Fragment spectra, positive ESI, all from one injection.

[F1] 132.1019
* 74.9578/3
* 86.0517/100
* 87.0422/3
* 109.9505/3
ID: Ion formula probably C6H14NO2+. Much of the strong signal is not assigned to this ion. Elutes at 11.5 min. Energy setting: 35.

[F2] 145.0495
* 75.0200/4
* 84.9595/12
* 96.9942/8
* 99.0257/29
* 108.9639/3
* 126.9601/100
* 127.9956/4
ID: Ion formula probably C6H9O4+. This scan alone may not settle the call. Much of the strong signal is not assigned to this ion. Elutes at 11.5 min. Energy setting: 35.

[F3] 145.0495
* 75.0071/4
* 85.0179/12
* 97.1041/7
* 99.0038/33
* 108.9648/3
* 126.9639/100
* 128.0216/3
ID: Ion formula probably C6H9O4+. This scan alone may not settle the call. Much of the strong signal is not assigned to this ion. Elutes at 11.6 min. Energy setting: 35.

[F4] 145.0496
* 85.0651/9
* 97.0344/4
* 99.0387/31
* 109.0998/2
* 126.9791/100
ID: Ion formula probably C6H9O4+. Much of the strong signal is not assigned to this ion. Elutes at 11.6 min. Energy setting: 35.

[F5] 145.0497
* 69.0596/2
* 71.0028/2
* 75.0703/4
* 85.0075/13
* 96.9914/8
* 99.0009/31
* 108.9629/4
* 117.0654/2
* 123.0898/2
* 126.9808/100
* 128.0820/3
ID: Ion formula probably C6H9O4+. Much of the strong signal is not assigned to this ion. Elutes at 11.5 min. Energy setting: 35.

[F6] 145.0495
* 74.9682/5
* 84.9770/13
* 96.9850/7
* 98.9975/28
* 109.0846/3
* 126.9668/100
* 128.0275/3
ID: Ion formula probably C6H9O4+. This scan alone may not settle the call. Much of the strong signal is not assigned to this ion. Elutes at 11.5 min. Energy setting: 35.

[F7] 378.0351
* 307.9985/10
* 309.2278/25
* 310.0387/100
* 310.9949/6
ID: Reads as inorganic or metal-containing ion. This scan alone may not settle the call. (p = 0.78). Elutes at 11.5 min. Energy setting: 35.

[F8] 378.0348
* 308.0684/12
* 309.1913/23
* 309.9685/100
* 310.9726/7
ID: Reads as inorganic or metal-containing ion. This scan alone may not settle the call. (p = 0.78). Elutes at 11.5 min. Energy setting: 35.

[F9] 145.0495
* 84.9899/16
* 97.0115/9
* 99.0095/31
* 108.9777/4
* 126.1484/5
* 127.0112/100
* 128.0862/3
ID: Ion formula probably C6H9O4+. This scan alone may not settle the call. Much of the strong signal is not assigned to this ion. Elutes at 11.4 min. Energy setting: 35.

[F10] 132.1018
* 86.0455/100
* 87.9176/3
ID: Ion formula probably C6H14NO2+. Much of the strong signal is not assigned to this ion. Elutes at 11.5 min. Energy setting: 35.

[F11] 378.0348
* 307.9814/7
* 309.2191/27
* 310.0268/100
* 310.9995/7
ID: Reads as inorganic or metal-containing ion. This scan alone may not settle the call. (p = 0.78). Elutes at 11.4 min. Energy setting: 35.

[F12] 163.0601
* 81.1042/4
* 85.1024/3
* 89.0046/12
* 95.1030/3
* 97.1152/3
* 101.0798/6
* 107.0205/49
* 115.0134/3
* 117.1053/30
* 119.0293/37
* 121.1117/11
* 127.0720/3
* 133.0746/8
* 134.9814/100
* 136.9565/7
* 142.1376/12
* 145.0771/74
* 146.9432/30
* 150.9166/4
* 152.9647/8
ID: Ion formula probably C6H11O5+. Another ion of the same compound would help confirm this. Much of the strong signal is not assigned to this ion. Elutes at 11.4 min. Energy setting: 35.

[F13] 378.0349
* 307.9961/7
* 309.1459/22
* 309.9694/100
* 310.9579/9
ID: Reads as inorganic or metal-containing ion. (p = 0.65). Elutes at 11.6 min. Energy setting: 35.

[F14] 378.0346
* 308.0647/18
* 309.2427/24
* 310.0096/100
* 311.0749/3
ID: Reads as inorganic or metal-containing ion. This scan alone may not settle the call. (p = 0.78). Elutes at 11.5 min. Energy setting: 35.

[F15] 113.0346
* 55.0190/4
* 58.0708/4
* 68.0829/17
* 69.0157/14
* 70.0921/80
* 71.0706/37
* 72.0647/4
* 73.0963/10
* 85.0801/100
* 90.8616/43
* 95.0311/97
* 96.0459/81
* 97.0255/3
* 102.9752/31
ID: Ion formula probably C4H5N2O2+. This scan alone may not settle the call. Much of the strong signal is not assigned to this ion. Elutes at 11.6 min. Energy setting: 35.

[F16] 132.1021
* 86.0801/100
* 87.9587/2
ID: Ion formula probably C6H14NO2+. Much of the strong signal is not assigned to this ion. Elutes at 11.5 min. Energy setting: 35.

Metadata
Listed for the study as a whole: Jatropha curcas, blank sample
MS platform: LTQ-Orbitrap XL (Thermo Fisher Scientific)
Run details: dev stage: stage 3; organism: Jatropha curcas; tissue: fruit; isolate: KDRI2022_SE15_JC0003
Project: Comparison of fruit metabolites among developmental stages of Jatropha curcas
